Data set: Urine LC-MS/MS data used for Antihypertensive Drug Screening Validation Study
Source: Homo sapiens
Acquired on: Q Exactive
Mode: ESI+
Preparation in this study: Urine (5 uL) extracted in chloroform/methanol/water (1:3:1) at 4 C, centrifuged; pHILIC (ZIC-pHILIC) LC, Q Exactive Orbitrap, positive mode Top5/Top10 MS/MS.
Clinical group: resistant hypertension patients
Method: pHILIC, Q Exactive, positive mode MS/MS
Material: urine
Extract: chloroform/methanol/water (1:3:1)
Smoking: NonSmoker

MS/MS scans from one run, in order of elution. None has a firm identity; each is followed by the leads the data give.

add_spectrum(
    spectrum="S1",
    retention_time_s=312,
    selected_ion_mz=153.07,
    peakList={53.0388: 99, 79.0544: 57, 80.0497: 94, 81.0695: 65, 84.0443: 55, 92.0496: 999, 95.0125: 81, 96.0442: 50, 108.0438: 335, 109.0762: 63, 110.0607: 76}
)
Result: No formula scored well. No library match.

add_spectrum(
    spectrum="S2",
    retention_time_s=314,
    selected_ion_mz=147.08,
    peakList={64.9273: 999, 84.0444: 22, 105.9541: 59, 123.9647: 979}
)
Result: Reads as inorganic or metal-containing ion.

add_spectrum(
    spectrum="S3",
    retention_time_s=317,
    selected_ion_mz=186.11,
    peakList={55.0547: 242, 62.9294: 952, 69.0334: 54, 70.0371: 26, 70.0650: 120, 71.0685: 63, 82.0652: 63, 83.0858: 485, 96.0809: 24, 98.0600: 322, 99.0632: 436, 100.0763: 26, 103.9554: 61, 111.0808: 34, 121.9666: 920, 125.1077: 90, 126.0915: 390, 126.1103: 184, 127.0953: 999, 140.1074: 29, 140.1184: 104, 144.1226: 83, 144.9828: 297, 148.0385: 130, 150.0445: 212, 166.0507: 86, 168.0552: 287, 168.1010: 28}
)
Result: Fragments with one fitting formula: 140.1184 C7H14N3+. No formula scored well. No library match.

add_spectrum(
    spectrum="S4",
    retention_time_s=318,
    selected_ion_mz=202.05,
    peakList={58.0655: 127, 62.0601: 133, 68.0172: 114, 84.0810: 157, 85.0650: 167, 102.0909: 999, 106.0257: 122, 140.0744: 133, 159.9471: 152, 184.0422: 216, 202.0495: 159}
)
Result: Fragments with one fitting formula: 62.0601 C2H8NO+, 58.0655 C3H8N+. No formula scored well. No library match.

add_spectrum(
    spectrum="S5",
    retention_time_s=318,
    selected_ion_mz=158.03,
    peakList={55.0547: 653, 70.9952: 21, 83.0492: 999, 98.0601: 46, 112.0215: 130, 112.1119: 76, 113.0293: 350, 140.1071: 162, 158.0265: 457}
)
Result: No formula scored well. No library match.

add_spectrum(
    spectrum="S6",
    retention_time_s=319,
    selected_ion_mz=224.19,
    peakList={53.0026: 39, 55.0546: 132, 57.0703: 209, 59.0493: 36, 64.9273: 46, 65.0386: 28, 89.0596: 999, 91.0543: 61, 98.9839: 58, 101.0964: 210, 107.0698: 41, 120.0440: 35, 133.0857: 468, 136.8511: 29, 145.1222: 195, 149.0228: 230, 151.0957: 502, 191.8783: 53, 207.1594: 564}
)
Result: No formula scored well. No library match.

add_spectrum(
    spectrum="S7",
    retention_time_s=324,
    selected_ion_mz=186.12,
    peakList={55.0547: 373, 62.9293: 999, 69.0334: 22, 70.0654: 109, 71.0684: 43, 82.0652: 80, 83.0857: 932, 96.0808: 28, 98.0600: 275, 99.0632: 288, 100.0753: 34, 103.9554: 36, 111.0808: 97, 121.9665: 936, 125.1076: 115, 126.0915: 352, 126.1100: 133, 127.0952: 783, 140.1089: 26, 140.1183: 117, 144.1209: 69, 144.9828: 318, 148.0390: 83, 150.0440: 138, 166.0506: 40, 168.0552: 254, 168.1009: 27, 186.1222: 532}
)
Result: Fragments with one fitting formula: 125.1076 C7H13N2+. No formula scored well. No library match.

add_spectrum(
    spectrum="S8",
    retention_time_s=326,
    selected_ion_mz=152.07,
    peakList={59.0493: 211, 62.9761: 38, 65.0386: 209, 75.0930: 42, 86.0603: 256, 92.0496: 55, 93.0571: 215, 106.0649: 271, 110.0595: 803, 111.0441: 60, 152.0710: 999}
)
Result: Fragments with one fitting formula: 111.0441 C6H7O2+, 106.0649 C7H8N+, 92.0496 C6H6N+, 86.0603 C4H8NO+, 65.0386 C5H5+, 59.0493 C3H7O+. No formula scored well. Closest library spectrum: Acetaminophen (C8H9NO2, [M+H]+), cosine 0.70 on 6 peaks; too weak to name it.

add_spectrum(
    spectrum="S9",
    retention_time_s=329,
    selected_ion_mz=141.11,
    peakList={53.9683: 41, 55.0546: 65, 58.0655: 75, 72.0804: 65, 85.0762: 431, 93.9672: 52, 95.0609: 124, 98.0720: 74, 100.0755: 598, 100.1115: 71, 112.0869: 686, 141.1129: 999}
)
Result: Fragments with one fitting formula: 72.0804 C4H10N+, 58.0655 C3H8N+. No formula scored well. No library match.

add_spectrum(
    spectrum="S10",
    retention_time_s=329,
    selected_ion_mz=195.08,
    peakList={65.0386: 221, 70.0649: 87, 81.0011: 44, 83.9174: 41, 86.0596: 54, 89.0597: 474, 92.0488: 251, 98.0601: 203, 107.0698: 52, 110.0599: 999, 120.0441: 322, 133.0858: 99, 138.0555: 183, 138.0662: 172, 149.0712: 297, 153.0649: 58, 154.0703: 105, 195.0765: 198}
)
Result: Fragments with one fitting formula: 133.0858 C6H13O3+, 107.0698 C4H11O3+, 89.0597 C4H9O2+, 86.0596 C4H8NO+, 70.0649 C4H8N+, 65.0386 C5H5+. Often a marker: 89.0597 (polyethylene glycol unit); isomers are possible. No formula scored well. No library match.

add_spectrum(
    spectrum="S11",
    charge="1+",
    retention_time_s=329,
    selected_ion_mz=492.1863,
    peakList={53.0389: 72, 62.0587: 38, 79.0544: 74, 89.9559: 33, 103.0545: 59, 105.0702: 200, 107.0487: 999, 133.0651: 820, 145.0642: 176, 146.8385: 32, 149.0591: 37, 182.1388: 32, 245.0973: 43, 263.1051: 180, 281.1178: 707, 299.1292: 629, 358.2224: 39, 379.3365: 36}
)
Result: Fragments with one fitting formula: 105.0702 C8H9+, 103.0545 C8H7+, 79.0544 C6H7+, 53.0389 C4H5+. No formula scored well. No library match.

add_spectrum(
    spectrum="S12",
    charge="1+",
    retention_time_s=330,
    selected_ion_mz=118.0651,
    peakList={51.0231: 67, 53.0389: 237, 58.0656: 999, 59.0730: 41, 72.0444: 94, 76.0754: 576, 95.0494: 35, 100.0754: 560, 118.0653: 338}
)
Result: Fragments with one fitting formula: 51.0231 C4H3+. No formula scored well. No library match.

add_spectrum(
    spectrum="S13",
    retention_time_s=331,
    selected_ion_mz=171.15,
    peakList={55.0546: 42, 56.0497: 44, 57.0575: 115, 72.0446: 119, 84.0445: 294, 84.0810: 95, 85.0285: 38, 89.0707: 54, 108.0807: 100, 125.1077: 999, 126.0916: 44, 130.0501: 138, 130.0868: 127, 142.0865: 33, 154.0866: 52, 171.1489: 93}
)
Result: Fragments with one fitting formula: 125.1077 C7H13N2+, 89.0707 C3H9N2O+, 84.0810 C5H10N+, 84.0445 C4H6NO+, 72.0446 C3H6NO+. Often a marker: 84.0445 (glutamate or glutamine fragment); isomers are possible. No formula scored well. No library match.

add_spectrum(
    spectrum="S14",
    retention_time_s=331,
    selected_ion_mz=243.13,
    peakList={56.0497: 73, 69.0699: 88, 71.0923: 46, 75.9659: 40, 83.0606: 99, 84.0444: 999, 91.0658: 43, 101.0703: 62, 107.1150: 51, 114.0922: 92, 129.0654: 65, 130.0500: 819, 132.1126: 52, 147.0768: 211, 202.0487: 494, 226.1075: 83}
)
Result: Fragments with one fitting formula: 147.0768 C5H11N2O3+, 69.0699 C5H9+, 56.0497 C3H6N+. No formula scored well. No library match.

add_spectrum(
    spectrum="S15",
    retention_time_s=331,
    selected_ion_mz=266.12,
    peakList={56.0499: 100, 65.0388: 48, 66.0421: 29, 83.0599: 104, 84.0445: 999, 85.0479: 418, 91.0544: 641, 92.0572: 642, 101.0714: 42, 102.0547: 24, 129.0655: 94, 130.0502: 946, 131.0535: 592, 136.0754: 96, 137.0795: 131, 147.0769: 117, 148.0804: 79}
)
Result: Fragments with one fitting formula: 136.0754 C8H10NO+, 129.0655 C5H9N2O2+, 91.0544 C7H7+, 84.0445 C4H6NO+, 83.0599 C4H7N2+, 56.0499 C3H6N+. Often a marker: 91.0544 (benzyl or tropylium), 84.0445 (glutamate or glutamine fragment); isomers are possible. No formula scored well. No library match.

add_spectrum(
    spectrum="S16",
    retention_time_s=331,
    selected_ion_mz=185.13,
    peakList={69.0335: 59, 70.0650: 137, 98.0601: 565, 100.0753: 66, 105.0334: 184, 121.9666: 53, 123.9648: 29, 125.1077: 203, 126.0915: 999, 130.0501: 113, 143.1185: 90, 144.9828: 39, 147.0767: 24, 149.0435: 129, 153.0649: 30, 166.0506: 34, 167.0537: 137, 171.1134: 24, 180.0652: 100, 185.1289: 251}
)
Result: Fragments with one fitting formula: 143.1185 C7H15N2O+, 126.0915 C7H12NO+, 125.1077 C7H13N2+, 98.0601 C5H8NO+, 70.0650 C4H8N+, 69.0335 C4H5O+. No formula scored well. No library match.

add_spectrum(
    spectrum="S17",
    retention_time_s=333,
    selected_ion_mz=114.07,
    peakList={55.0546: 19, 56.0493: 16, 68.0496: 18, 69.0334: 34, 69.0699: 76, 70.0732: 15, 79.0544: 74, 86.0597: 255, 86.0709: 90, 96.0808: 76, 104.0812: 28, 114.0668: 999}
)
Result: No formula scored well. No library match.

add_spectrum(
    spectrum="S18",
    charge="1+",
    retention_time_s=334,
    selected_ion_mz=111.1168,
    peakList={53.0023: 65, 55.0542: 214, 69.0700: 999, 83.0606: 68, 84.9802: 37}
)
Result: Fragments with one fitting formula: 69.0700 C5H9+, 55.0542 C4H7+. No formula scored well. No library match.

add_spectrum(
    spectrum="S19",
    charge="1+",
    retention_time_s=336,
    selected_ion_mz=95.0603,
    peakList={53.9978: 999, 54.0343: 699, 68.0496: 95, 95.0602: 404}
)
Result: Fragments with one fitting formula: 68.0496 C4H6N+, 54.0343 C3H4N+. No formula scored well. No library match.
